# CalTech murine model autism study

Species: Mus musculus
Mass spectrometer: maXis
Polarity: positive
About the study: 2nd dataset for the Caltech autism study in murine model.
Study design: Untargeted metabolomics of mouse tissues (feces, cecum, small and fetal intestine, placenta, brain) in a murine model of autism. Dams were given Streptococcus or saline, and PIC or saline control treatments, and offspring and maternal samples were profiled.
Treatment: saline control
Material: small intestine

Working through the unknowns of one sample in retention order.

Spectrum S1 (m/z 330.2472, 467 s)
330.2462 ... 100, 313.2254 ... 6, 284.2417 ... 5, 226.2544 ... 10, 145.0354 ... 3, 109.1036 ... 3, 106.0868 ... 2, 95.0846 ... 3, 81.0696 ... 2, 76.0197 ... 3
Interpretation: Ion formula C18H36NO2S+; adduct and structure open. A better scan would help confirm this.

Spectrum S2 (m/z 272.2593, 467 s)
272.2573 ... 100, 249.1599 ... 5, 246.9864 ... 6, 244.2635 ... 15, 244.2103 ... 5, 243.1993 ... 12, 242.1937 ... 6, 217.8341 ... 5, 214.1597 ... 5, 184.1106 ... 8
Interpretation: Ion formula probably C16H34NO2+.

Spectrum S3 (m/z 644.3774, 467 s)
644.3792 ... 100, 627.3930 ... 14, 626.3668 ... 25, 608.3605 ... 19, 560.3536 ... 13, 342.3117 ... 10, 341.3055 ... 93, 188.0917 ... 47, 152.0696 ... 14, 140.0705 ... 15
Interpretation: Ion formula probably C29H59NO12P+. Estimated probability 0.56.
Peaks: 644.3792 = C29H59NO12P+ (precursor); 626.3668 = C29H57NO11P+ (H2O lost); 560.3536 = C25H55NO10P+ (C4H4O2 lost); 341.3055 = C21H41O3+; 188.0917 = C8H14NO4+; 152.0696 = C8H10NO2+; 140.0705 = C7H10NO2+
Ranked candidates for C29H58NO12P [M+H]+: CCCCCCCCCCCCCCCCCC(=O)OCC(O)COP(=O)(O)OCCNCC1(O)OCC(O)C(O)C1O 0.32; CCCCCCCCCCCCCCCCCC(=O)OC(CO)COP(=O)(O)OCCNCC1(O)OCC(O)C(O)C1O 0.14; other 0.54

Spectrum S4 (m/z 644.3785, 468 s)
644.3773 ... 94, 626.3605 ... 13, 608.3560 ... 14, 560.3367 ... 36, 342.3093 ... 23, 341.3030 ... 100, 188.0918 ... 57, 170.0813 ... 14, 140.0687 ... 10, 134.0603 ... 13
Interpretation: Ion formula probably C29H59NO12P+.

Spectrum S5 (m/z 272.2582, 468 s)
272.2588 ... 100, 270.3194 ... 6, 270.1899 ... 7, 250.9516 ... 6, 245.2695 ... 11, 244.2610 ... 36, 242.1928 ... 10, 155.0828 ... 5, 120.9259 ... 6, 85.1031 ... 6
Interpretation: Ion formula probably C16H34NO2+.

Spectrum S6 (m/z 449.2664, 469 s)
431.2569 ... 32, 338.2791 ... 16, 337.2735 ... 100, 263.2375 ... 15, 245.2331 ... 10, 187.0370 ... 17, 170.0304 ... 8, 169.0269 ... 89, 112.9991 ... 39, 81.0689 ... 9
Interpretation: [M+H]+ of C22H41O7P; a weak lead is CCCCCC=CCC=CCCCCCCCC(=O)OCC(O)COP(=O)(O)OC or something close to it. Class: Glycerophospholipids. Estimated probability 0.55.
Peaks: 431.2569 = C22H40O6P+ (H2O lost); 337.2735 = C21H37O3+; 263.2375 = C18H31O+; 187.0370 = C4H12O6P+; 169.0269 = C4H10O5P+; 112.9991 = CH6O4P+; 81.0689 = C6H9+
Ranked candidates for C22H41O7P [M+H]+: CCCCCC=CCC=CCCCCCCCC(=O)OCC(O)COP(=O)(O)OC 0.55; CCCCCC=CCC=CCCCCCCCC(=O)OC(CO)COP(=O)(O)OC (in silico) 0.04; other 0.41

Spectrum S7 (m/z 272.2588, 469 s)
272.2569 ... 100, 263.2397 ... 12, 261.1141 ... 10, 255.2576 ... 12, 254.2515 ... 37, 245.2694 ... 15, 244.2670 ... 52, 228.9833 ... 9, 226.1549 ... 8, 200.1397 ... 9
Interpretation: Ion formula probably C16H34NO2+.

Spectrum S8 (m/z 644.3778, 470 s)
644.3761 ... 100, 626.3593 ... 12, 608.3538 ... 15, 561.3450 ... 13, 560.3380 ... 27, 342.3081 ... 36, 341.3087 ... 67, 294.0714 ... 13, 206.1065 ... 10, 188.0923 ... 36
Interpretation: Ion formula probably C29H59NO12P+. Estimated probability 0.57.
Peaks: 644.3761 = C29H59NO12P+ (precursor); 608.3538 = C29H55NO10P+ (2 H2O lost); 341.3087 = C24H39N+•; 188.0923 = C8H14NO4+
Ranked candidates for C29H58NO12P [M+H]+: CCCCCCCCCCCCCCCCCC(=O)OCC(O)COP(=O)(O)OCCNCC1(O)OCC(O)C(O)C1O 0.22; CCCCCCCCCCCCCCCCCC(=O)OC(CO)COP(=O)(O)OCCNCC1(O)OCC(O)C(O)C1O 0.17; other 0.61

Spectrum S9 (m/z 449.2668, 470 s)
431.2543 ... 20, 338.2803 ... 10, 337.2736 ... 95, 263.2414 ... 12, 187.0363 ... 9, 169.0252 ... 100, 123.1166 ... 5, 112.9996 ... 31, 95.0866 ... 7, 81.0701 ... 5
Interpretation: [M+H]+ of C22H41O7P; a weak lead is CCCCCC=CCC=CCCCCCCCC(=O)OCC(O)COP(=O)(O)OC or something close to it. Estimated probability 0.57.
Peaks: 431.2543 = C22H40O6P+ (H2O lost); 337.2736 = C21H37O3+; 187.0363 = C4H12O6P+; 169.0252 = C4H10O5P+; 123.1166 = C9H15+; 112.9996 = CH6O4P+; 81.0701 = C6H9+
Ranked candidates for C22H41O7P [M+H]+: CCCCCC=CCC=CCCCCCCCC(=O)OCC(O)COP(=O)(O)OC 0.57; CCCCCC=CCC=CCCCCCCCC(=O)OC(CO)COP(=O)(O)OC (in silico) 0.04; other 0.39

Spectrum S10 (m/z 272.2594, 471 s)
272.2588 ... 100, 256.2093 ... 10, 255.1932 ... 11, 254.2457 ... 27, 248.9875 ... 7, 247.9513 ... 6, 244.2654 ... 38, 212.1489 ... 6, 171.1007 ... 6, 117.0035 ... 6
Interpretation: Ion formula C16H34NO2+; adduct and structure open. A better scan would help confirm this.

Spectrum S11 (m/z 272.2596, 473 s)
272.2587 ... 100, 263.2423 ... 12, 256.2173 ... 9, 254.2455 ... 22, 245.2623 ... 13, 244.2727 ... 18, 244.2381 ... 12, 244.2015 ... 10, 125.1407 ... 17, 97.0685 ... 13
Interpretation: Ion formula C16H34NO2+; adduct and structure open. A better scan would help confirm this.

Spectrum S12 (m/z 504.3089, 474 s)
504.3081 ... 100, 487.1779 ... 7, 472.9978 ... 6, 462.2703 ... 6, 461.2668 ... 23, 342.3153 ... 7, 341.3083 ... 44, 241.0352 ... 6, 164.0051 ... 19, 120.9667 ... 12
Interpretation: Ion formula probably C23H48NNaO7P+. A better scan would help confirm this.

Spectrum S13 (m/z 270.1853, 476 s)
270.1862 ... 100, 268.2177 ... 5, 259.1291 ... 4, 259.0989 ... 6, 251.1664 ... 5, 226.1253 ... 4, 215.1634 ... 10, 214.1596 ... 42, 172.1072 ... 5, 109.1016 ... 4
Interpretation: Ion formula probably C18H24NO+. Estimated probability 0.84.
Peaks: 270.1862 = C18H24NO+ (precursor); 251.1664 = C18H21N+•; 214.1596 = C15H20N+ (C3H4O lost); 109.1016 = C8H13+

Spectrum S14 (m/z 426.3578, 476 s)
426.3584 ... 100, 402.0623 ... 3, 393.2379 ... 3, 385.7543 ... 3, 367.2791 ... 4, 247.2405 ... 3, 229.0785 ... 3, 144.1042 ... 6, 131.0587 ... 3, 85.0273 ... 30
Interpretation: Ion formula probably C25H48NO4+.

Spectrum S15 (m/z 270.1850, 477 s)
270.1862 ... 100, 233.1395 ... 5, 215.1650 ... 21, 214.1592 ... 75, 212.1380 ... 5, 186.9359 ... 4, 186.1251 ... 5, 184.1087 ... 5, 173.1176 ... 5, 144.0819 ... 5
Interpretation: Ion C18H24NO+, likely [M+H]+ of C18H23NO; structure open. A better scan would help confirm this. Estimated probability 0.90.
Peaks: 270.1862 = C18H24NO+ (precursor); 214.1592 = C15H20N+ (C3H4O lost)

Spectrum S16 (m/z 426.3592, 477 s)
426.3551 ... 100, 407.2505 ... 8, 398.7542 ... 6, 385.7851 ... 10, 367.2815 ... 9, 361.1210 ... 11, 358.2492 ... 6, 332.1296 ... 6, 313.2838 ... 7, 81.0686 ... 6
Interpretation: Ion formula probably C25H48NO4+. A better scan would help confirm this.

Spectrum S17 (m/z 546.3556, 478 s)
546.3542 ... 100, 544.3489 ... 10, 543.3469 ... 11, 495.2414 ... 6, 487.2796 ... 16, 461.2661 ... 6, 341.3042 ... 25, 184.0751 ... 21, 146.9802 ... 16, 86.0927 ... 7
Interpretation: Ion formula C28H53NO7P+; adduct and structure open. A better scan would help confirm this.

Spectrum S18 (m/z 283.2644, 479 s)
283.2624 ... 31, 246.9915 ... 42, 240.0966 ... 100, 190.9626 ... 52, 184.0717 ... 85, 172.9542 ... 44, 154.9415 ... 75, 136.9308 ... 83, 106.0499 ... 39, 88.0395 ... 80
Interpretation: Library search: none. No formula scored well.

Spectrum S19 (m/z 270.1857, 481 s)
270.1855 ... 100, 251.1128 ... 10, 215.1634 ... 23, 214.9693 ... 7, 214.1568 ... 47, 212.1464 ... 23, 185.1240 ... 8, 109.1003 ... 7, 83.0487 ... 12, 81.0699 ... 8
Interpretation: Ion formula probably C18H24NO+.

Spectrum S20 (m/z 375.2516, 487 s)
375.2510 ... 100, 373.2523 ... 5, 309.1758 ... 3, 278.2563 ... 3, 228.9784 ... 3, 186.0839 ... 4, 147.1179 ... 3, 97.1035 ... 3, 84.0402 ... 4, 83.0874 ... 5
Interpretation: Ion formula probably C21H36NaO4+. A better scan would help confirm this.

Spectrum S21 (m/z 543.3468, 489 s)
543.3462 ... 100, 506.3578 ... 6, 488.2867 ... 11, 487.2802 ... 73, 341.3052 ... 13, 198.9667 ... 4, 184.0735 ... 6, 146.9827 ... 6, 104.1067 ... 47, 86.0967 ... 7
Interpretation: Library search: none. No formula scored well. Fragments with one fitting formula: 104.1067 C5H14NO+, 86.0967 C5H12N+. Often a marker: 104.1067 (choline); isomers are possible.

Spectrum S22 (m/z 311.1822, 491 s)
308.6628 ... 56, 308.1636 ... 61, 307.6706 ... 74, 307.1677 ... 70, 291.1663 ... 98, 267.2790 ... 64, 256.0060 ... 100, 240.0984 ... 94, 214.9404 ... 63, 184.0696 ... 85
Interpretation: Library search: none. No formula scored well.

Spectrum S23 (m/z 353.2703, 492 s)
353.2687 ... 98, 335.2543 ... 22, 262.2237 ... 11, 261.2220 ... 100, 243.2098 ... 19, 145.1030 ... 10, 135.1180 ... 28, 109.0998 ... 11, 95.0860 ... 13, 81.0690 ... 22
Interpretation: Ion C21H37O4+, likely [M+H]+ of C21H36O4; structure open. A better scan would help confirm this. Estimated probability 0.77.
Peaks: 353.2687 = C21H37O4+ (precursor); 261.2220 = C18H29O+ (C3H8O3 lost); 243.2098 = C18H27+; 95.0860 = C7H11+; 81.0690 = C6H9+

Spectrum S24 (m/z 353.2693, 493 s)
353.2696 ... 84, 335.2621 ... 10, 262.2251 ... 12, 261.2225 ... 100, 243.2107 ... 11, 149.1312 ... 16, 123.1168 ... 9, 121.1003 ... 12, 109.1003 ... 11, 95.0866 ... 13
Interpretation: Ion formula C21H37O4+; adduct and structure open. A better scan would help confirm this.

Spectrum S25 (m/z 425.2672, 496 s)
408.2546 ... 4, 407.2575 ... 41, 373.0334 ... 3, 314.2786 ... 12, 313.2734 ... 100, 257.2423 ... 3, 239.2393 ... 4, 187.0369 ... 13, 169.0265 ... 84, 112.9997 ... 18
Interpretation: [M+H]+ of C20H41O7P; a weak lead is CCCCCCCCCCCCCCCC(=O)OCC(O)COP(=O)(O)OC or something close to it. Estimated probability 0.67.
Peaks: 313.2734 = C19H37O3+; 187.0369 = C4H12O6P+; 169.0265 = C4H10O5P+; 112.9997 = CH6O4P+
Ranked candidates for C20H41O7P [M+H]+: CCCCCCCCCCCCCCCC(=O)OCC(O)COP(=O)(O)OC 0.67; CCCCCCCCCCCCCCCC(=O)OC(CO)COP(=O)(O)OC (in silico) 0.04; other 0.29

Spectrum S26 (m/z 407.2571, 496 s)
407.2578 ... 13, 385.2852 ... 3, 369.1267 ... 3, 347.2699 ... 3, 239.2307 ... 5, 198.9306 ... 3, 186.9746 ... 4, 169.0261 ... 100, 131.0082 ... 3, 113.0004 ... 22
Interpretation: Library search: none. Tentative formulas, best first: C20H40O6P+, score 0.22.

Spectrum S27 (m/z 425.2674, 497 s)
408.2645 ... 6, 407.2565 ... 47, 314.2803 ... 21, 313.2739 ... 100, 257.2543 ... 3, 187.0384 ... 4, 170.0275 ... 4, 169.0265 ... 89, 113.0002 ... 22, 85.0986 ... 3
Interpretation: [M+H]+ of C20H41O7P; a weak lead is CCCCCCCCCCCCCCCC(=O)OCC(O)COP(=O)(O)OC or something close to it. Estimated probability 0.67.
Peaks: 407.2565 = C20H40O6P+ (H2O lost); 313.2739 = C19H37O3+; 169.0265 = C4H10O5P+; 113.0002 = CH6O4P+
Ranked candidates for C20H41O7P [M+H]+: CCCCCCCCCCCCCCCC(=O)OCC(O)COP(=O)(O)OC 0.67; CCCCCCCCCCCCCCCC(=O)OC(CO)COP(=O)(O)OC (in silico) 0.04; other 0.29

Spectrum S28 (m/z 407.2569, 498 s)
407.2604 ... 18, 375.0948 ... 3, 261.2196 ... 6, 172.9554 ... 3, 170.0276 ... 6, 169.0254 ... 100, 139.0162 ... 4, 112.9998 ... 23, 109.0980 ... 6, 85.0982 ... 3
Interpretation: Ion formula probably C20H40O6P+. Another ion of the same compound would help confirm this. Estimated probability 0.58.
Peaks: 169.0254 = C4H10O5P+; 112.9998 = CH6O4P+

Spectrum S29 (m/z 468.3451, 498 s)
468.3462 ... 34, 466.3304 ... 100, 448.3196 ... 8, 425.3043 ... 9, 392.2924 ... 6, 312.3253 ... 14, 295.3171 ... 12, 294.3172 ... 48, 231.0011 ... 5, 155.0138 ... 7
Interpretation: Ion formula C23H51NO6P+; adduct and structure open. A better scan would help confirm this.

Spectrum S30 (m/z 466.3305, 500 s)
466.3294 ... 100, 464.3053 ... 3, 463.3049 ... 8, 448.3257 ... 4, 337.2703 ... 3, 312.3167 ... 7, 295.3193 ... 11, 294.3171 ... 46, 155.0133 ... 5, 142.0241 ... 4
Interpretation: Ion formula C23H49NO6P+; adduct and structure open.

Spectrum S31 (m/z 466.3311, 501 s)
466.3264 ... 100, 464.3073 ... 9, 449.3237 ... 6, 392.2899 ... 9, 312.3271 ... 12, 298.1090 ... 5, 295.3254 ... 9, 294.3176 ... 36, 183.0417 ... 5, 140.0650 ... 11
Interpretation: Ion formula C23H49NO6P+; adduct and structure open. A better scan would help confirm this.

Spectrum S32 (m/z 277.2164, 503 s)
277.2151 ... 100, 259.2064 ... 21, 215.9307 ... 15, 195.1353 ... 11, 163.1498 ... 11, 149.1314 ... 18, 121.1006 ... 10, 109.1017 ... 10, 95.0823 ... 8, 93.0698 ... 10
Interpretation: Ion formula C18H29O2+; adduct and structure open.

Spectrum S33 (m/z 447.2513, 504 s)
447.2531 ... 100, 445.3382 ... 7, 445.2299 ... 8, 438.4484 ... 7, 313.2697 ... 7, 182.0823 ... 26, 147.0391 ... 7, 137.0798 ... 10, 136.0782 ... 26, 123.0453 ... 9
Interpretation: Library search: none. No formula scored well.

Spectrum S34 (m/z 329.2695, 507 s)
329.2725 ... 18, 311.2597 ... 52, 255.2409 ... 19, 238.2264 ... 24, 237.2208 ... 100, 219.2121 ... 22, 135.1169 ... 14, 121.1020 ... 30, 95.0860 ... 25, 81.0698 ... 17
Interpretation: Ion formula C19H37O4+; adduct and structure open. A better scan would help confirm this. Estimated probability 0.97.
Peaks: 237.2208 = C16H29O+ (C3H8O3 lost); 135.1169 = C10H15+; 121.1020 = C9H13+; 95.0860 = C7H11+; 81.0698 = C6H9+
